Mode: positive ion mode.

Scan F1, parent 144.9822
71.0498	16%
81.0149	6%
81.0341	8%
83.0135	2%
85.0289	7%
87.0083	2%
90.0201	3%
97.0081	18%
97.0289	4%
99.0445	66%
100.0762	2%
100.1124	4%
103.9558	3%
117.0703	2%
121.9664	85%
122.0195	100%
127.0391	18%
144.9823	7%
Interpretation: Not annotated. RT = 9.5 min

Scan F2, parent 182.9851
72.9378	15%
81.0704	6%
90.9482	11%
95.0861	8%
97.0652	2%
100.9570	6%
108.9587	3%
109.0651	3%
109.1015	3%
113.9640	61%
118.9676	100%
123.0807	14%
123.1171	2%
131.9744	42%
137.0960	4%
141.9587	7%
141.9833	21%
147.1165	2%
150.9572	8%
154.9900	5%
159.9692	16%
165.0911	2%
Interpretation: Reads as inorganic or metal-containing ion. Estimated probability 0.80. RT = 9.7 min

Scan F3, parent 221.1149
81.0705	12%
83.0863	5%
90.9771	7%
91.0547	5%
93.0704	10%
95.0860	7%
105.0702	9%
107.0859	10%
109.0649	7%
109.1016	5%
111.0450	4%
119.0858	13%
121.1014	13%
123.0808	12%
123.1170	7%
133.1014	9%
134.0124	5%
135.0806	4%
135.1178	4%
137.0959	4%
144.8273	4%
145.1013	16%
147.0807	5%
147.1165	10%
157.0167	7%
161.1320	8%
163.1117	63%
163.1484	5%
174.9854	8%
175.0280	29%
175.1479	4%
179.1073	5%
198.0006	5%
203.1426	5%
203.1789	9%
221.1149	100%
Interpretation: Tentative composition C11H18NaO3+. This spectrum alone may not be enough to confirm it. Estimated probability 0.66. RT = 9.5 min.
Peaks: 81.0705: C6H9+ (C5H9NaO3 lost) | 83.0863: C6H11+ (C5H7NaO3 lost) | 91.0547: C7H7+ (C4H11NaO3 lost) | 93.0704: C7H9+ (C4H9NaO3 lost) | 95.0860: C7H11+ (C4H7NaO3 lost) | 105.0702: C8H9+ (C3H9NaO3 lost) | 107.0859: C8H11+ (C3H7NaO3 lost) | 109.0649: C7H9O+ (C4H9NaO2 lost) | 109.1016: C8H13+ (C3H5NaO3 lost) | 111.0450: C6H7O2+ (C5H11NaO lost) | 119.0858: C9H11+ (C2H7NaO3 lost) | 121.1014: C9H13+ (C2H5NaO3 lost) | 123.0808: C8H11O+ (C3H7NaO2 lost) | 123.1170: C9H15+ (C2H3NaO3 lost) | 133.1014: C10H13+ (CH5NaO3 lost) | 135.0806: C9H11O+ (C2H7NaO2 lost) | 135.1178: C10H15+ (CH3NaO3 lost) | 137.0959: C9H13O+ (C2H5NaO2 lost) | 145.1013: C11H13+ (H5NaO3 lost) | 147.0807: C10H11O+ (CH7NaO2 lost) | 147.1165: C11H15+ (H3NaO3 lost) | 163.1117: C11H15O+ (H3NaO2 lost) | 179.1073: C11H15O2+ (H3NaO lost) | 221.1149: precursor

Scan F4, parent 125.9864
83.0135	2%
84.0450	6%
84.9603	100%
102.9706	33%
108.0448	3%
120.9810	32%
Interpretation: Likely calcium adduct ion: CaC3H4NO2+. Estimated probability 0.65. RT = 9.8 min

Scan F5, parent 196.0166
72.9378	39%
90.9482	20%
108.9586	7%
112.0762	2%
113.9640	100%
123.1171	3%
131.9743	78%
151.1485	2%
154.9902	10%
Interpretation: Reads as inorganic or metal-containing ion. Estimated probability 0.80. RT = 9.6 min

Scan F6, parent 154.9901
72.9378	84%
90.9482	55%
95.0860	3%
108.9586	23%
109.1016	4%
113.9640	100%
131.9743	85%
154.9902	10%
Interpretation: Reads as inorganic or metal-containing ion. Estimated probability 0.80. RT = 9.8 min

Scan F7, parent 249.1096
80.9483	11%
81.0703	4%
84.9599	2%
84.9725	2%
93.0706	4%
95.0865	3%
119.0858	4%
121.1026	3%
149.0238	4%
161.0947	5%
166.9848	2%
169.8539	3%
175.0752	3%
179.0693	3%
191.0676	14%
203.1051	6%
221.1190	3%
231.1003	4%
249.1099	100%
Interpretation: Ion C12H18NaO4+, likely [M+Na]+ of C12H18O4; structure open. Estimated probability 0.90. RT = 9.6 min.
Peaks: 81.0703: C6H9+ (C6H9NaO4 lost) | 93.0706: C7H9+ (C5H9NaO4 lost) | 95.0865: C7H11+ (C5H7NaO4 lost) | 119.0858: C9H11+ (C3H7NaO4 lost) | 161.0947: C9H14NaO+ (C3H4O3 lost) | 175.0752: C11H11O2+ (CH7NaO2 lost) | 191.0676: C9H12NaO3+ (C3H6O lost) | 203.1051: C11H16NaO2+ (CH2O2 lost) | 231.1003: C12H16NaO3+ (H2O lost) | 249.1099: precursor

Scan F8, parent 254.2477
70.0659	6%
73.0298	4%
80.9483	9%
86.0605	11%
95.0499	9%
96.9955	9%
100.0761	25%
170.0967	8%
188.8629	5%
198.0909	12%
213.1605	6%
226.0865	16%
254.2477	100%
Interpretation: Ion C16H32NO+, likely [M+H]+ of C16H31NO; structure open. RT = 9.5 min

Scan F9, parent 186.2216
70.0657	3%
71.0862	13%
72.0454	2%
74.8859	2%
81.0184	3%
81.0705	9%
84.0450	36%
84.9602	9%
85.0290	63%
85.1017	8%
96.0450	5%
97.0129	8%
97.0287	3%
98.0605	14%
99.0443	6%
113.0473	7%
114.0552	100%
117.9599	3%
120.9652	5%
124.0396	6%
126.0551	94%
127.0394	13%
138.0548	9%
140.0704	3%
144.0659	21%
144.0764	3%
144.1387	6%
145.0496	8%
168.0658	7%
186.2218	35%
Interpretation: Composition C12H28N+; not identified further. A better scan would help confirm this. Some main peaks are unassigned, so the spectrum may be mixed. RT = 9.5 min

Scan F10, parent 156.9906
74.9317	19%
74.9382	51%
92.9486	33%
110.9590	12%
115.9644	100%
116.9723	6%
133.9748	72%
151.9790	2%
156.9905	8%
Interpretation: Reads as inorganic or metal-containing ion. Estimated probability 0.80. RT = 9.8 min

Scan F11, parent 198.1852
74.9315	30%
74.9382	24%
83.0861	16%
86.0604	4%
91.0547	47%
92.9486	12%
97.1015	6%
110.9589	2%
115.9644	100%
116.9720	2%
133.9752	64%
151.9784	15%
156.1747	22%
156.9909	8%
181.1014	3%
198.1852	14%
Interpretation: Tentative composition C12H24NO+. This spectrum alone may not be enough to confirm it. Some main peaks are unassigned, so the spectrum may be mixed. RT = 9.8 min

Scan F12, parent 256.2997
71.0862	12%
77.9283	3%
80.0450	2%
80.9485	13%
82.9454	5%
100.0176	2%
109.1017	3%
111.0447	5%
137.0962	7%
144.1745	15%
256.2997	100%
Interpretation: Composition C17H38N+; not identified further. RT = 9.7 min

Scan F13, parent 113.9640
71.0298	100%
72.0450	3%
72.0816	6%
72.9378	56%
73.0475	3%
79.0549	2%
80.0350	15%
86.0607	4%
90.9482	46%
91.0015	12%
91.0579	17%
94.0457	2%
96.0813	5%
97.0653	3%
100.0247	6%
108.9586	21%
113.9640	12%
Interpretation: Likely iron adduct ion: FeC2H4NO+. Estimated probability 0.97. RT = 9.5 min

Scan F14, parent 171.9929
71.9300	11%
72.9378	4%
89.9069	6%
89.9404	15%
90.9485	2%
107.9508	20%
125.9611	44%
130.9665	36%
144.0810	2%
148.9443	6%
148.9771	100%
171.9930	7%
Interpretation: Reads as inorganic or metal-containing ion. Estimated probability 0.80. RT = 9.7 min

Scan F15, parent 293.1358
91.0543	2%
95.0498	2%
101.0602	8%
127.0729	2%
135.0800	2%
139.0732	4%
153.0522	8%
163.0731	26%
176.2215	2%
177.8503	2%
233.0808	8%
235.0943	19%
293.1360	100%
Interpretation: Tentative composition C14H22NaO5+. This spectrum alone may not be enough to confirm it. Estimated probability 0.63. RT = 9.5 min.
Peaks: 91.0543: C7H7+ | 95.0498: C6H7O+ (C8H15NaO4 lost) | 101.0602: C5H9O2+ (C9H13NaO3 lost) | 127.0729: C5H12NaO2+ (C9H10O3 lost) | 135.0800: C9H11O+ (C5H11NaO4 lost) | 139.0732: C6H12NaO2+ (C8H10O3 lost) | 153.0522: C6H10NaO3+ (C8H12O2 lost) | 163.0731: C8H12NaO2+ (C6H10O3 lost) | 235.0943: C11H16NaO4+ (C3H6O lost) | 293.1360: precursor

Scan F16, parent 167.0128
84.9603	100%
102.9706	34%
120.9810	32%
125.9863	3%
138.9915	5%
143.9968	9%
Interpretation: Reads as inorganic or metal-containing ion. Estimated probability 0.80. RT = 9.8 min

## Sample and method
Method: UHPLC Q Exactive Orbitrap
Run type: blank
Title: Ocean Sediments
